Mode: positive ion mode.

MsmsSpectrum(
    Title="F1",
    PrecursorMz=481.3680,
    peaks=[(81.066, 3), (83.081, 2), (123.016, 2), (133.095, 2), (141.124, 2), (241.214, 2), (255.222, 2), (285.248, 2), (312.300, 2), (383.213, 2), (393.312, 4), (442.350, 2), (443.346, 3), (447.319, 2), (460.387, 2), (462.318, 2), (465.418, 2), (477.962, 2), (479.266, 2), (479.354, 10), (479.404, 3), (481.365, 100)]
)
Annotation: By mass alone: 133.095 C5H13N2O2+. Eluted at 5.8 min.

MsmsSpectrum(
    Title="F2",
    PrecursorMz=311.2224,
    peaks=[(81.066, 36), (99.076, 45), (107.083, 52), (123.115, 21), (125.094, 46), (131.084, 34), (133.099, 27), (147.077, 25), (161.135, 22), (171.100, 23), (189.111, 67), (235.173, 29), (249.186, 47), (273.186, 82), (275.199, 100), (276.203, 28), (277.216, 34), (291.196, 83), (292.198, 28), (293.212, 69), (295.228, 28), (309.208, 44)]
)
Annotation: Ion formula probably C18H31O4+. Eluted at 4.0 min.

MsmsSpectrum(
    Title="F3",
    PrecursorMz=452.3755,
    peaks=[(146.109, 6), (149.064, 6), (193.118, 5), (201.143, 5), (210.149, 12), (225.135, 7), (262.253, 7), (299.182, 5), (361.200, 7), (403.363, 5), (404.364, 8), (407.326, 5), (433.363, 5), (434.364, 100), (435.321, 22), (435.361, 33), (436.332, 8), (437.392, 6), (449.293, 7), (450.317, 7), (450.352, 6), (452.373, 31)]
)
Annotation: Ion formula probably C27H50NO4+. Eluted at 5.9 min.
Fragment ions: 210.149 = C12H20NO2+; 262.253 = C18H32N+; 434.364 = C27H48NO3+ loss of H2O; 452.373 = C27H50NO4+ precursor

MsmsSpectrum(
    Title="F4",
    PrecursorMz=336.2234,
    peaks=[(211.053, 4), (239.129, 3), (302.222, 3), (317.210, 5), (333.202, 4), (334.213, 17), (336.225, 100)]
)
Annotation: Ion formula probably C20H31O4+. What was isolated is the M+1 isotope of that ion. Eluted at 3.7 min.

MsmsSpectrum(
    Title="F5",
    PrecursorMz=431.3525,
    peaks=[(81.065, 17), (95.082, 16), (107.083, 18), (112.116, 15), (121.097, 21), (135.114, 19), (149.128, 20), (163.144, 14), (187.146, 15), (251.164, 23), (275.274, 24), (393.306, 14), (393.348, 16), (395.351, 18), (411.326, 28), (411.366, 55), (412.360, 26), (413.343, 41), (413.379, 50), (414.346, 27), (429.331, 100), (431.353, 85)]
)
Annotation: Ion formula probably C28H47O3+. Much of the strong signal is not assigned to this ion. Eluted at 5.4 min.

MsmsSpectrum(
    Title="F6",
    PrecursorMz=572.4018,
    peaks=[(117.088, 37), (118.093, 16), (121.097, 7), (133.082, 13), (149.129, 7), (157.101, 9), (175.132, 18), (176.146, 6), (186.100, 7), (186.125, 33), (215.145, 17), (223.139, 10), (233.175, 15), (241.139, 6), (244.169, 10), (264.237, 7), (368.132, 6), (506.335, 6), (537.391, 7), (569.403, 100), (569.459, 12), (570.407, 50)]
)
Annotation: By mass alone: 157.101 C12H13+. Eluted at 5.3 min.

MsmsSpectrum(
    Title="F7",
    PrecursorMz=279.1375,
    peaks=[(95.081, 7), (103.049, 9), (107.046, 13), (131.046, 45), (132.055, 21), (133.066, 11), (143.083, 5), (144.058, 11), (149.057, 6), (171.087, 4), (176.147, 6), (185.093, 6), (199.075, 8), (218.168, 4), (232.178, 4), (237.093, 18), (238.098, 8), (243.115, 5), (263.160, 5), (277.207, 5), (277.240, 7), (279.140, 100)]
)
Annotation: Ion formula probably C19H19O2+. Eluted at 3.7 min.

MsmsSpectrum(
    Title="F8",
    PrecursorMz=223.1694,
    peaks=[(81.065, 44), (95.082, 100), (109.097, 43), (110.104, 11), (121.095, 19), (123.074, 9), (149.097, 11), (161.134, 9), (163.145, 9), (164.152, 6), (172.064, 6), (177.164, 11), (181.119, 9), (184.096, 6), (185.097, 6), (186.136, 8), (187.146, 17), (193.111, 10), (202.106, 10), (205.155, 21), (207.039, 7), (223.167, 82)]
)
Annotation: Ion formula probably C14H23O2+. Much of the strong signal is not assigned to this ion. Eluted at 3.6 min.

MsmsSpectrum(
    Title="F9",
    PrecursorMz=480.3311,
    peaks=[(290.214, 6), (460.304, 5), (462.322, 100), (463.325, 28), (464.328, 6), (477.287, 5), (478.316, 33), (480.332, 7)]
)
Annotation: Ion formula probably C27H46NO6+. Eluted at 3.9 min.
Fragment ions: 462.322 = C27H44NO5+ loss of H2O; 480.332 = C27H46NO6+ precursor
Candidates for C27H45NO6 [M+H]+, with the chance of each: CC1CCC2N(C1)CC1C(C(O)CC3(O)C4CC(O)C5CC(O)CCC5(C)C4CC13O)C2(C)O, p=0.38; something else, p=0.62

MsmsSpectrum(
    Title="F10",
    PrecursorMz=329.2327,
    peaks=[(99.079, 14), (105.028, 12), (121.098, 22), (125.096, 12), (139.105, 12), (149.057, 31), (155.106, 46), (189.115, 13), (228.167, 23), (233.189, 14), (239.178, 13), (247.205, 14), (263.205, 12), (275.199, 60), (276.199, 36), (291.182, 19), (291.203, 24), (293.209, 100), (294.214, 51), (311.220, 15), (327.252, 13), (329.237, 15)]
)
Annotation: Ion formula probably C18H33O5+. Eluted at 3.8 min.

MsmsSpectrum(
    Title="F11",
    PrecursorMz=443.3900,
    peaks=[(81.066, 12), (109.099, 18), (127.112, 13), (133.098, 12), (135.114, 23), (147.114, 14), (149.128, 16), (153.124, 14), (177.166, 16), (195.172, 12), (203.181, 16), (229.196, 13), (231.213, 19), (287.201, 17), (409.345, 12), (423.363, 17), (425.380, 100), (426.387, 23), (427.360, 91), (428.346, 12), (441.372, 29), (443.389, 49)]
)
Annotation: Composition C30H51O2+; not identified further. Eluted at 5.5 min.

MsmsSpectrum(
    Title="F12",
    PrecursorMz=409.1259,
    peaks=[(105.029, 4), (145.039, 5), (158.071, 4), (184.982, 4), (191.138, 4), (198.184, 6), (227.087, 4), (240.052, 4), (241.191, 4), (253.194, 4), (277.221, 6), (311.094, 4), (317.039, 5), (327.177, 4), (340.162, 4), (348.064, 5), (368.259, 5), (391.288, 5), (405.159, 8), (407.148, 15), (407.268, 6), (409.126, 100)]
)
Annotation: Not annotated. Eluted at 4.4 min.

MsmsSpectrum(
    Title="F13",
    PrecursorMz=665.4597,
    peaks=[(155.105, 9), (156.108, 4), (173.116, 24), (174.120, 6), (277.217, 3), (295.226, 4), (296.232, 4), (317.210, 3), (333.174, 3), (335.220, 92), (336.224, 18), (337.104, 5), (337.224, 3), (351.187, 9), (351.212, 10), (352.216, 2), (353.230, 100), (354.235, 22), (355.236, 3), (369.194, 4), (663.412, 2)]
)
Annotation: C36H66NaO9+; most likely C36H66O9 as [M+Na]+. No structure assigned. Eluted at 3.5 min.
Fragment ions: 173.116 = C9H17O3+

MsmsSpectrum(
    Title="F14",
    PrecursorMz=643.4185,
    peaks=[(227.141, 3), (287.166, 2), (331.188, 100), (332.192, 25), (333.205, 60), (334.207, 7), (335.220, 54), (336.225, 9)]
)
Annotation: Formula candidates: C36H60NaO8+ (score 0.10, explains 93%). Eluted at 3.7 min.

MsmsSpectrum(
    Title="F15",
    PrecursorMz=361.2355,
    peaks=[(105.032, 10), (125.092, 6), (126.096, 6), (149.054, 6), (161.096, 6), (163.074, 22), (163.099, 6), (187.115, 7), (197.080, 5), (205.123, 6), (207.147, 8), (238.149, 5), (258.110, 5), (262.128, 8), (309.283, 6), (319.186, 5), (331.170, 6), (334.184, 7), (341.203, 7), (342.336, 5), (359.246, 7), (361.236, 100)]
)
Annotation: Ion formula probably C22H33O4+. Another ion of the same compound would help confirm this. Eluted at 4.4 min.

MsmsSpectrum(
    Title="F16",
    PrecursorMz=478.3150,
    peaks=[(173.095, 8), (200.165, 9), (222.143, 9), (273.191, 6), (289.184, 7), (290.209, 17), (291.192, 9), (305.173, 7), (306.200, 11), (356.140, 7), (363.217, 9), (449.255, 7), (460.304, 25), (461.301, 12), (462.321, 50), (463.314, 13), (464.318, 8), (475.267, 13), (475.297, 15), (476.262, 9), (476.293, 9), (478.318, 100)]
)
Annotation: Neutral losses: H2O to 460.304. Formula candidates: C27H44NO6+ (score 0.66, explains 58%); C25H45NNaO6+ (score 0.29, explains 62%). Assuming C27H44NO6+: assigned ions: 460.304 C27H42NO5+, 305.173 C18H25O4+, 291.192 C18H27O3+, 290.209 C18H28NO2+, 200.165 C11H22NO2+, 173.095 C12H13O+. Eluted at 3.9 min.

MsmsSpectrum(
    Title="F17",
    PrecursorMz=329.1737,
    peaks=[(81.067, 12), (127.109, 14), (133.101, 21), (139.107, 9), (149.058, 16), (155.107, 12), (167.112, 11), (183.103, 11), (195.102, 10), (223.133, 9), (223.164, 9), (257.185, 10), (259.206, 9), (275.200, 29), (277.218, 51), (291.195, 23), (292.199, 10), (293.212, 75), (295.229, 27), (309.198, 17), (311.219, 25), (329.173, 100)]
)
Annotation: By mass alone: 133.101 C10H13+. Eluted at 3.8 min.

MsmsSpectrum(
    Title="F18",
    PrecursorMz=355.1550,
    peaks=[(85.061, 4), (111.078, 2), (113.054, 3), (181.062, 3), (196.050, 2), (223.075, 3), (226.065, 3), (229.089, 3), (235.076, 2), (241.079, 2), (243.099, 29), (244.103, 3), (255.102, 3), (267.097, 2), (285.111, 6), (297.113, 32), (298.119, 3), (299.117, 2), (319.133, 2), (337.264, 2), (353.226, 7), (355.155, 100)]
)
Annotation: C21H23O5+; most likely C21H22O5 as [M+H]+. No structure assigned. Eluted at 3.8 min.
Fragment ions: 223.075 = C15H11O2+; 235.076 = C16H11O2+; 243.099 = C15H15O3+; 255.102 = C16H15O3+; 285.111 = C17H17O4+ loss of C4H6O; 297.113 = C18H17O4+ loss of C3H6O; 319.133 = C21H19O3+ loss of 2 H2O; 355.155 = C21H23O5+ precursor

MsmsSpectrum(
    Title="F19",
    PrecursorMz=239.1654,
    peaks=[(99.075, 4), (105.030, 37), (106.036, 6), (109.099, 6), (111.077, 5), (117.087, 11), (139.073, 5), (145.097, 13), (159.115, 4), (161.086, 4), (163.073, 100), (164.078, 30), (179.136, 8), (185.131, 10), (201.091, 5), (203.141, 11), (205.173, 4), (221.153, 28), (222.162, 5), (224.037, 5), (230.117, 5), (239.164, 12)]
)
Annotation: Ion formula probably C14H23O3+. This spectrum alone may not be enough to confirm it. Much of the strong signal is not assigned to this ion. Eluted at 3.5 min.

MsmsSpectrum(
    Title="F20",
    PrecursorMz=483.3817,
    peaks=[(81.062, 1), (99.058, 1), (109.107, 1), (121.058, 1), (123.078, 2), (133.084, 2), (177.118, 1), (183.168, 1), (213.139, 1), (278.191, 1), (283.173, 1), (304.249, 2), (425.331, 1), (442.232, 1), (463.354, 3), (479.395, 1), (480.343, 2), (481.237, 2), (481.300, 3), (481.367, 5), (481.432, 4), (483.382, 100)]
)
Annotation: Ion formula probably C30H52NaO3+. Another ion of the same compound would help confirm this. Eluted at 6.0 min.

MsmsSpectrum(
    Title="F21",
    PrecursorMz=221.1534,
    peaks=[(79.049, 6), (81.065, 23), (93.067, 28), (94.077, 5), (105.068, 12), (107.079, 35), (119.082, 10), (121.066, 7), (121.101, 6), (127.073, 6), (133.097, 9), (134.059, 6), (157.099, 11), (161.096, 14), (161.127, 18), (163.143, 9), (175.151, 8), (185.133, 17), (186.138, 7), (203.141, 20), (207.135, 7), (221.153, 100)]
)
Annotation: Composition C14H21O2+; not identified further. Eluted at 3.6 min.

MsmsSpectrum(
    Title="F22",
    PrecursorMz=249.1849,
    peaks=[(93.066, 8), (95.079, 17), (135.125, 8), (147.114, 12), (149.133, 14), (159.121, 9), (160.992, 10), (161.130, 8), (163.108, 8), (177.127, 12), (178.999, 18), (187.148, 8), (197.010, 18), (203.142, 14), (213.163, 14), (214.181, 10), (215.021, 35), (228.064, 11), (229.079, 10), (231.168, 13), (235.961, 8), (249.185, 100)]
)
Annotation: Ion formula probably C16H25O2+. Eluted at 4.2 min.

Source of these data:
Organism or sample type: Homo sapiens
Mass spectrometer: maXis
Sample metadata: clinical group: healthy; material: skin
Study: DrugMetabolism
